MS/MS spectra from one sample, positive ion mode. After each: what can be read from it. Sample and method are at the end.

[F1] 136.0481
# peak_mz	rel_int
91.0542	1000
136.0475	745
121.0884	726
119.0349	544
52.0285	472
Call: The ion is C4H7N3NaO+. This ion alone may not settle the call. Retention 275 s. CE 35.

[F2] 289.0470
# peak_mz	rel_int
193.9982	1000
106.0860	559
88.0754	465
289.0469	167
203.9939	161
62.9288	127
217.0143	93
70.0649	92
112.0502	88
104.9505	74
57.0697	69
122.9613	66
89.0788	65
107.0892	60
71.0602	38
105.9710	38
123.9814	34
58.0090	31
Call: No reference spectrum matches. No formula scored well. Small ions: 88.0754 C4H10NO+, 70.0649 C4H8N+, 57.0697 C4H9+. Retention 275 s. CE 35.

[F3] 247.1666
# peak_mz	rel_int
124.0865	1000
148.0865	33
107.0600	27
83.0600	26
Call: Tentative composition C12H19N6+. Retention 275 s. CE 35.

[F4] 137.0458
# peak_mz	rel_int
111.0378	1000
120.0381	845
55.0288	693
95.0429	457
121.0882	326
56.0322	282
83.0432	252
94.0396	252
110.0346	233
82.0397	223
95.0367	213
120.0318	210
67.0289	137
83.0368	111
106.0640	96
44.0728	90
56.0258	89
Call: The ion is C5H5N4O+. Much of the strong signal is not assigned to this ion. Retention 275 s. CE 35.

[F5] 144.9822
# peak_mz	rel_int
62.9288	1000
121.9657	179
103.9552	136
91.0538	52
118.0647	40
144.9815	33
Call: Reads as inorganic or metal-containing ion. Retention 275 s. CE 35.

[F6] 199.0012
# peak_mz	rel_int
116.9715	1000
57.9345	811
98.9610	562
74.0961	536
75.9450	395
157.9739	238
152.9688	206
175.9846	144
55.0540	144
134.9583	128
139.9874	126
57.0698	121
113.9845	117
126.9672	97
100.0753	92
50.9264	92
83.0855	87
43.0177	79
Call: Reads as inorganic or metal-containing ion. Retention 276 s. CE 35.

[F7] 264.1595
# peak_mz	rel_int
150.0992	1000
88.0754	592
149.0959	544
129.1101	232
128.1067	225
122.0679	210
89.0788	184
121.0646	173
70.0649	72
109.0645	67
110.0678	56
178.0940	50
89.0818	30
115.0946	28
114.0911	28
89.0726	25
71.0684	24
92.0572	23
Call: C15H22NO3+; most likely C15H21NO3 as [M+H]+. No structure assigned. Much of the strong signal is not assigned to this ion. Retention 276 s. CE 35.

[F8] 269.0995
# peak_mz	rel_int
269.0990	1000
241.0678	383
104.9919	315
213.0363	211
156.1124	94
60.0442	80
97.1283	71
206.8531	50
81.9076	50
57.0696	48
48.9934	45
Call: Tentative composition C17H17OS+. This scan alone may not settle the call. Retention 277 s. CE 35.

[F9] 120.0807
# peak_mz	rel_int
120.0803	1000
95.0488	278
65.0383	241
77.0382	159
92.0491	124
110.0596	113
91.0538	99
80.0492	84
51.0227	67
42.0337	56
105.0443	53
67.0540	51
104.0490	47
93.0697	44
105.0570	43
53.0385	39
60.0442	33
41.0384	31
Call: The ion is C8H10N+. Likely class: Pyridines and derivatives. Retention 277 s. CE 35.

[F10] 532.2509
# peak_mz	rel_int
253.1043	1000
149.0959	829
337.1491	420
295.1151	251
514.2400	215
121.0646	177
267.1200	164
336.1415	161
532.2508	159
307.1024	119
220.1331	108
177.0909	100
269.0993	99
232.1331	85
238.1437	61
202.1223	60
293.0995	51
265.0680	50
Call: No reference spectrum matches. Formula candidates: C26H39NNaO9+, score 0.42. Small ions: 149.0959 C10H13O+, 121.0646 C8H9O+. Retention 277 s. CE 35.

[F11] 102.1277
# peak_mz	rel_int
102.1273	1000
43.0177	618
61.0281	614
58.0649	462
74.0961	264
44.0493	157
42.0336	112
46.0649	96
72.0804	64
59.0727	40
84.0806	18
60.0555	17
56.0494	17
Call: C6H16N+; most likely C6H15N as [M+H]+. No structure assigned. Retention 277 s. CE 35.

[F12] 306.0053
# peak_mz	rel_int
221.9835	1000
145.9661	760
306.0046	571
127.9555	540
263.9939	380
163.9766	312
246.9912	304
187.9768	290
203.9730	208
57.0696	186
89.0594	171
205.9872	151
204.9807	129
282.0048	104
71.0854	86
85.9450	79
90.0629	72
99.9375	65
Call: Reads as inorganic or metal-containing ion. Retention 278 s. CE 35.

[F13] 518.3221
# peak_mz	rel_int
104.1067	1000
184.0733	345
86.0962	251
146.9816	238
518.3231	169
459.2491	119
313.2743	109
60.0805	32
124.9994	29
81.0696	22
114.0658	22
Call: Likely the lipid LPC 16:0 (C24H50NO7P, [M+Na]+). Retention 278 s. CE 35.

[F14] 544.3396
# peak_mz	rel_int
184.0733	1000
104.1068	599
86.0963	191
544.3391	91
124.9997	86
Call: Tentative composition C26H52NNaO7P+. This ion alone may not settle the call. Retention 278 s. CE 35.

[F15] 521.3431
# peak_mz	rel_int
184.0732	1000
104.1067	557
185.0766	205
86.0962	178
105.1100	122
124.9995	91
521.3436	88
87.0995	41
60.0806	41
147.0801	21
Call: Likely the lipid LPC 18:2 (C26H50NO7P, [M+H]+). What was isolated is the M+1 isotope of that ion. Retention 278 s. CE 35.

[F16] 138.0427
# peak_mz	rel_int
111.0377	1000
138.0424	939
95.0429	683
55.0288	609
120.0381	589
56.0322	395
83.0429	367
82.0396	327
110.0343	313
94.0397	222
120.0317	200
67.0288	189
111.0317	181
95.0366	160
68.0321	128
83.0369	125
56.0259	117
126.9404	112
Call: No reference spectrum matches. No formula scored well. Small ions: 94.0397 C4H4N3+, 67.0288 C3H3N2+, 55.0288 C2H3N2+. The spectrum may be mixed. Retention 279 s. CE 35.

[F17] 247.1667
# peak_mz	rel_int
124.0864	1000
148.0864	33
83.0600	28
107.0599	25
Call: Tentative composition C12H19N6+. Retention 280 s. CE 35.

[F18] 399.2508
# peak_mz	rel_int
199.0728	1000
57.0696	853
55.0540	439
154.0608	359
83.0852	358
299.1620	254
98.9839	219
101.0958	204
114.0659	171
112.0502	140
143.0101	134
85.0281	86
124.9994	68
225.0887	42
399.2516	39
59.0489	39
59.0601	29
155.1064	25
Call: Tentatively Tri(butoxyethyl)phosphate, CCCCOCCOP(=O)(OCCOCCCC)OCCOCCCC (C18H39O7P, [M+H]+). Likely class: Organic phosphoric acids and derivatives. Retention 280 s. CE 35.
Chance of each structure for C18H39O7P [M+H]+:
0.53 Tri(butoxyethyl)phosphate, CCCCOCCOP(=O)(OCCOCCCC)OCCOCCCC
0.47 other

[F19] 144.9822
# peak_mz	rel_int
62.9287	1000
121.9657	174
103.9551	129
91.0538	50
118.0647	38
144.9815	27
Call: Reads as inorganic or metal-containing ion. Retention 281 s. CE 35.

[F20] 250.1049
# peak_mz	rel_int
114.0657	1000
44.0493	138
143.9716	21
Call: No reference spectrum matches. No formula scored well. Small ions: 114.0657 C4H8N3O+, 44.0493 C2H6N+. Retention 281 s. CE 35.

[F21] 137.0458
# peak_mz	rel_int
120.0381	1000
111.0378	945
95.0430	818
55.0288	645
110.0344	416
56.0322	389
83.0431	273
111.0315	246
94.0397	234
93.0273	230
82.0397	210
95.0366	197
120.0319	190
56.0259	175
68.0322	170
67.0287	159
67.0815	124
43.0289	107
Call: The ion is C5H5N4O+. Much of the strong signal is not assigned to this ion. Retention 281 s. CE 35.

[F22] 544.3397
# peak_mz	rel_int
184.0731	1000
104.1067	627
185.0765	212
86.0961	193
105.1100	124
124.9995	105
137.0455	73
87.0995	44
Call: Tentative composition C26H52NNaO7P+. Likely class: Glycerophospholipids. This ion alone may not settle the call. Retention 281 s. CE 35.

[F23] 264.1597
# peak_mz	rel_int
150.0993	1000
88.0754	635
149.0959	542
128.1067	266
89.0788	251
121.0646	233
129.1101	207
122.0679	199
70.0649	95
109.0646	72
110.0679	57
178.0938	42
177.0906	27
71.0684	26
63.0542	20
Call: C15H22NO3+; most likely C15H21NO3 as [M+H]+. No structure assigned. Retention 282 s. CE 35.
Chance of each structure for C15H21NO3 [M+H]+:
0.27 1-(4-methoxyphenyl)-2-methyl-2-morpholin-4-ylpropan-1-one, COc1ccc(C(=O)C(C)(C)N2CCOCC2)cc1
0.05 1-(3-methoxyphenyl)-2-methyl-2-morpholin-4-ylpropan-1-one, COc1cccc(C(=O)C(C)(C)N2CCOCC2)c1
0.04 2-(4-methoxyphenyl)-2-methyl-1-morpholin-4-ylpropan-1-one, COc1ccc(C(C)(C)C(=O)N2CCOCC2)cc1
0.64 other

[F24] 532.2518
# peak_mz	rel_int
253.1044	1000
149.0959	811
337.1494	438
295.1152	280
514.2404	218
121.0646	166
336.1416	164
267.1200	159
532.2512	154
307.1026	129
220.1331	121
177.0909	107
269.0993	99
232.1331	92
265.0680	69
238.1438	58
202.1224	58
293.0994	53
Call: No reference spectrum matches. No formula scored well. Neutral losses: H2O to 514.2404. Small ions: 149.0959 C10H13O+, 121.0646 C8H9O+. Retention 282 s. CE 35.

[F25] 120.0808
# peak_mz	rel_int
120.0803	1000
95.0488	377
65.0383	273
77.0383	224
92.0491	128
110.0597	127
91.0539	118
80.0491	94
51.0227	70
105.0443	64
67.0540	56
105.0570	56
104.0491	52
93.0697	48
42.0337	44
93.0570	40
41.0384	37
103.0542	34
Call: The ion is C8H10N+. Likely class: Pyridines and derivatives. Retention 282 s. CE 35.

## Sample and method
Species: Homo sapiens
Mass spectrometer: Thermo Orbitrap Fusion Lumos Tribrid
Study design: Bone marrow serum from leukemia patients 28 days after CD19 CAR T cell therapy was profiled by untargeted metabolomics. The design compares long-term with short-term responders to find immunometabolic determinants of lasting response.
Sample metadata: method: HILIC positive; clinical group: leukemia, short-term responder to CD19 CAR T therapy; treatment: CD19 CAR T cell therapy; material: bone marrow serum; time: day 28 after CAR T infusion
Data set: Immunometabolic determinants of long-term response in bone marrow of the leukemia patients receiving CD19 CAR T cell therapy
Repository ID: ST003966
